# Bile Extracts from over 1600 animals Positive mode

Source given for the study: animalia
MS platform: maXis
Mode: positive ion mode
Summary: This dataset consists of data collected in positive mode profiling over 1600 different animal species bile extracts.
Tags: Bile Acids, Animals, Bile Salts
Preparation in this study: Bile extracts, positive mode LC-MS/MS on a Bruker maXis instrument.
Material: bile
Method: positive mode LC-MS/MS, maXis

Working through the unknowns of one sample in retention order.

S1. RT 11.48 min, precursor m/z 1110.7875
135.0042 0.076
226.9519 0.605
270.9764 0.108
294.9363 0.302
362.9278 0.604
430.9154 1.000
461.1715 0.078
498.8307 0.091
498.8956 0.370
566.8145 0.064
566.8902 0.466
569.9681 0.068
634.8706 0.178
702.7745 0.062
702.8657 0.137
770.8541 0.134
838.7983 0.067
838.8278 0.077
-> Reads as salt cluster ion (C16H12O28F6Na15+).

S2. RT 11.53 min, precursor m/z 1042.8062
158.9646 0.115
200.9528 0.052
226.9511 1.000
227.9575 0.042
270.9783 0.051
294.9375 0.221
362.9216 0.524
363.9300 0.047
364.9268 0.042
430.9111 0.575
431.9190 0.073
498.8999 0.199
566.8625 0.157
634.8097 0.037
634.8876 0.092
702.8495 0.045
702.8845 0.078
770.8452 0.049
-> Reads as salt cluster ion (C15H11O26F6Na14+).

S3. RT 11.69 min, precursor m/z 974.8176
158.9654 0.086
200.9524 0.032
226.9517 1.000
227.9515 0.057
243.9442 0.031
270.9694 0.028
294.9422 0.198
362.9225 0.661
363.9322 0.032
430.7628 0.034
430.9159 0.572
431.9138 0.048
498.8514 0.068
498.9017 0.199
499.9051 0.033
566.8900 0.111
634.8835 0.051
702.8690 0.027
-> Reads as salt cluster ion (C14H14O28Na15+).

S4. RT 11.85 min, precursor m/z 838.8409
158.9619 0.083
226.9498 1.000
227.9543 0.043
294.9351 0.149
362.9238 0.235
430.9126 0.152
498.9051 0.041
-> Reads as salt cluster ion (C12H8O20F6Na11+).

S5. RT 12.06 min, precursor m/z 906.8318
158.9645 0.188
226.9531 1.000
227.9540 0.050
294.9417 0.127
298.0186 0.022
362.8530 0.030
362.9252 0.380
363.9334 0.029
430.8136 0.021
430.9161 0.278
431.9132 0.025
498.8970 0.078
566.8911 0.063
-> Reads as salt cluster ion (C13H9O22F6Na12+). This scan alone may not settle the call.

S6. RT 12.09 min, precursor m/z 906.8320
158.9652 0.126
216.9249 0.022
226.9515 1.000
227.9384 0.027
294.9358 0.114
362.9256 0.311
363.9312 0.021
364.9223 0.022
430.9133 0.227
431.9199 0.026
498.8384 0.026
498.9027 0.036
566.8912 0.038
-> Reads as salt cluster ion (C13H9O22F6Na12+). This scan alone may not settle the call.

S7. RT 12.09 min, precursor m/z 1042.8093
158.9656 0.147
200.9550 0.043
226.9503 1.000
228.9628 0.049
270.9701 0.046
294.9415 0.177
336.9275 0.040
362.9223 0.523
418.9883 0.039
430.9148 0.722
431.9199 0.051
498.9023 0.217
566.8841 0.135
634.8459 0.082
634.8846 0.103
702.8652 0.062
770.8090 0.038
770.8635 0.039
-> Reads as salt cluster ion (C15H13O28F3Na15+).

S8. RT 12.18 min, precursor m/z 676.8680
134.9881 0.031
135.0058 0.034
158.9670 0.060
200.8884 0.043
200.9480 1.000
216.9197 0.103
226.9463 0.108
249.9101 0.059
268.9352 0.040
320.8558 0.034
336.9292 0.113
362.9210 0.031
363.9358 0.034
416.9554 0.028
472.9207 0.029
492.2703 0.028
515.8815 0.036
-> Likely inorganic or metal-containing ion.

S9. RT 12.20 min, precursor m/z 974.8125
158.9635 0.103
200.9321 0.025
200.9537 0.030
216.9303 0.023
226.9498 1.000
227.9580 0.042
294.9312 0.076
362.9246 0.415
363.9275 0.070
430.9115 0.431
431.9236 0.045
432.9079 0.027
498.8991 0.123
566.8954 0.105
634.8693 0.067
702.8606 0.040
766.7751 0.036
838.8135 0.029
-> Reads as salt cluster ion (C14H14O28Na15+).

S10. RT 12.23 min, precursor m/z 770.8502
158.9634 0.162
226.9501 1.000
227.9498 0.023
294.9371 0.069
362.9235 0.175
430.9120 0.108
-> Reads as salt cluster ion (C11H7O18F6Na10+). This scan alone may not settle the call.

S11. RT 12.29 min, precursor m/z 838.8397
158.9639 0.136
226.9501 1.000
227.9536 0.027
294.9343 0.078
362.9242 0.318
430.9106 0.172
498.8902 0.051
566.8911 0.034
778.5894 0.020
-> Reads as salt cluster ion (C12H8O20F6Na11+).
